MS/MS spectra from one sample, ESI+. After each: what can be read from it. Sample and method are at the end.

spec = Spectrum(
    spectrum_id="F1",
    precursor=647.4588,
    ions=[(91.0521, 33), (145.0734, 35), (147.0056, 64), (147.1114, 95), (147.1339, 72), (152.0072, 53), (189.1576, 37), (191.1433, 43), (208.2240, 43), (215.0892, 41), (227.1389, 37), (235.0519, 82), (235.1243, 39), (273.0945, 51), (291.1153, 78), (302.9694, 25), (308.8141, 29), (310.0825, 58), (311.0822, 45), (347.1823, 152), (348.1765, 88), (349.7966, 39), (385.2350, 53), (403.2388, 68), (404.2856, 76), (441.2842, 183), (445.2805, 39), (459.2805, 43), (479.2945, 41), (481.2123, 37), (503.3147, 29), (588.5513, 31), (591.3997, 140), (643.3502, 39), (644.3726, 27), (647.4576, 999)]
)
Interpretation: Best ion formula, uncertain: C42H64O3P+. This scan alone may not settle the call. RT = 822 s

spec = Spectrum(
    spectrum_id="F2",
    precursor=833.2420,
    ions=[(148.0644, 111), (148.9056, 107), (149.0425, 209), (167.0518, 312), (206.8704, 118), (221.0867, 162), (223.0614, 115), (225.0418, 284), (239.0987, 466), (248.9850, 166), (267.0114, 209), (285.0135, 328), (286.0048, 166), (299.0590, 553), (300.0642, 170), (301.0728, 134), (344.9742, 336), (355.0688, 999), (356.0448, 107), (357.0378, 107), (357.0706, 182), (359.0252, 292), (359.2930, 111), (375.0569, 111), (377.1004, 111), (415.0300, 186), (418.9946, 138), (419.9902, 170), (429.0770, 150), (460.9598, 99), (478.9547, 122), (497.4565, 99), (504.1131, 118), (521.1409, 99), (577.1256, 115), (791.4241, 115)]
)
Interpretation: Likely siloxane background ion. This scan alone may not settle the call. RT = 827 s

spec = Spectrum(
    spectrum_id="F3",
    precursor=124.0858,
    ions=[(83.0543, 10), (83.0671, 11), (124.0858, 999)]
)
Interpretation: Ion formula C6H10N3+; adduct and structure open. This scan alone may not settle the call. RT = 833 s

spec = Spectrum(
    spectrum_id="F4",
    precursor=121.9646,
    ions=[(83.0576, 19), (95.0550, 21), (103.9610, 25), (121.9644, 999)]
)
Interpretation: Likely inorganic or metal-containing ion. This scan alone may not settle the call. RT = 834 s

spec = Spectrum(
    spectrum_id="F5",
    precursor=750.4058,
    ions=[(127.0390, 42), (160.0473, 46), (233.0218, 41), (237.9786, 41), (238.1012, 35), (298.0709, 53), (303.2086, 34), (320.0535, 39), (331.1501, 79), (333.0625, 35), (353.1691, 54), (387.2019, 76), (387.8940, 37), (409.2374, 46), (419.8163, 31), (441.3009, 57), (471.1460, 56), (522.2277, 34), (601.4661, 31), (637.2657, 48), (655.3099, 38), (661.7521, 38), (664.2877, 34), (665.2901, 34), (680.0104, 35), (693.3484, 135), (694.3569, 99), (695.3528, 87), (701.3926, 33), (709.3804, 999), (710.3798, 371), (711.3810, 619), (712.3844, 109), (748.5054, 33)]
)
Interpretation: Tentative formulas, best first: C39H60NO13+ 0.19. RT = 835 s

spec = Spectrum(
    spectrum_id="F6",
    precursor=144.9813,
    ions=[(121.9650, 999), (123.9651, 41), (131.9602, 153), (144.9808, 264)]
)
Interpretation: Likely inorganic or metal-containing ion. RT = 840 s

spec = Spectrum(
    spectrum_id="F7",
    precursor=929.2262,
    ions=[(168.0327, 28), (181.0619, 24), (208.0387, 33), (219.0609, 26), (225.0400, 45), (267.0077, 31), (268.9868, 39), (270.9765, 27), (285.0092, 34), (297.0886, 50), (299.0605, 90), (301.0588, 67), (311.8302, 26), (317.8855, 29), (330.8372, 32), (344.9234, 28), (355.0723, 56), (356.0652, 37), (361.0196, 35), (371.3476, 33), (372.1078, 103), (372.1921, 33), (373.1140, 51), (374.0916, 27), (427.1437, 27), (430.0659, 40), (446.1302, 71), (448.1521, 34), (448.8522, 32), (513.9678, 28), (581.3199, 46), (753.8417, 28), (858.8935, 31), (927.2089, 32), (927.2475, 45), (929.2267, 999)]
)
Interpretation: Likely siloxane background ion. This scan alone may not settle the call. RT = 844 s

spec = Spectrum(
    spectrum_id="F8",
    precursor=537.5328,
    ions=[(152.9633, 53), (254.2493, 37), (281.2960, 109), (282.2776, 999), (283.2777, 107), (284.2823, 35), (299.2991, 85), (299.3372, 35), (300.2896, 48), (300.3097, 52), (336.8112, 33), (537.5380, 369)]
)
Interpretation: [M+H]+ of C34H68N2O2; a weak lead is N-[2-(hexadecanoylamino)ethyl]hexadecanamide, CCCCCCCCCCCCCCCC(=O)NCCNC(=O)CCCCCCCCCCCCCCC or something close to it. This scan alone may not settle the call. RT = 854 s.
Peak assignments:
- 281.2960 C18H37N2+
- 282.2776 C18H36NO+
- 300.2896 C18H38NO2+
- 537.5380 C34H69N2O2+ precursor
Ranked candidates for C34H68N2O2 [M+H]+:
- N-[2-(hexadecanoylamino)ethyl]hexadecanamide, CCCCCCCCCCCCCCCC(=O)NCCNC(=O)CCCCCCCCCCCCCCC (70%)
- none of these (30%)

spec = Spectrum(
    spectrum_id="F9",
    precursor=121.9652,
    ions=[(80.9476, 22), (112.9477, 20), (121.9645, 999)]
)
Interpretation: Likely inorganic or metal-containing ion. This scan alone may not settle the call. RT = 860 s

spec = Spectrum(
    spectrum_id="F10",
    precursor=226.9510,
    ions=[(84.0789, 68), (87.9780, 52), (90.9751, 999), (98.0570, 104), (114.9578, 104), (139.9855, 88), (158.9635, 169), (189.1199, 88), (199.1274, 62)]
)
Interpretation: Probably not a sample metabolite as such: salt cluster ion, C3H3O6Na4+. RT = 871 s

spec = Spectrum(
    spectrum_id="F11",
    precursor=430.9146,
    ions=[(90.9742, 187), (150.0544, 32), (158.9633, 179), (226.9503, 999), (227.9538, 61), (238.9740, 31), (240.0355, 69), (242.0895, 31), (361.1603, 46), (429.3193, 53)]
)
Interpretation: Likely inorganic or metal-containing ion. RT = 875 s

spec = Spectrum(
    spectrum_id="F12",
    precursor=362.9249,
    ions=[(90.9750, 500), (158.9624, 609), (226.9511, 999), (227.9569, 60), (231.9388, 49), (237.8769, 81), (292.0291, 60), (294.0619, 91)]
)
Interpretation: Likely inorganic or metal-containing ion. RT = 875 s

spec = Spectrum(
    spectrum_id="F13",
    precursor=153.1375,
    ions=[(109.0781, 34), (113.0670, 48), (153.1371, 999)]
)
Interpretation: Ion formula C9H17N2+; adduct and structure open. This scan alone may not settle the call. RT = 875 s

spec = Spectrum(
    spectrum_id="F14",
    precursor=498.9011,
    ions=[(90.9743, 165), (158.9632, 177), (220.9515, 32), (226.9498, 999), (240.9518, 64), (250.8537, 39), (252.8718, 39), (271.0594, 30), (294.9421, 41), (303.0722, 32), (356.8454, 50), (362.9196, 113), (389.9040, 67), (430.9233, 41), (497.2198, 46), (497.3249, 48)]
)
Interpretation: Likely inorganic or metal-containing ion. RT = 875 s

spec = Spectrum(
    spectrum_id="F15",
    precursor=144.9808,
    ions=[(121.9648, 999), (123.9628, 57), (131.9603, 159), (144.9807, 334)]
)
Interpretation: Likely inorganic or metal-containing ion. RT = 876 s

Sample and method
Sample origin: Citrus sinensis
Mass spectrometer: maXis 4G
Study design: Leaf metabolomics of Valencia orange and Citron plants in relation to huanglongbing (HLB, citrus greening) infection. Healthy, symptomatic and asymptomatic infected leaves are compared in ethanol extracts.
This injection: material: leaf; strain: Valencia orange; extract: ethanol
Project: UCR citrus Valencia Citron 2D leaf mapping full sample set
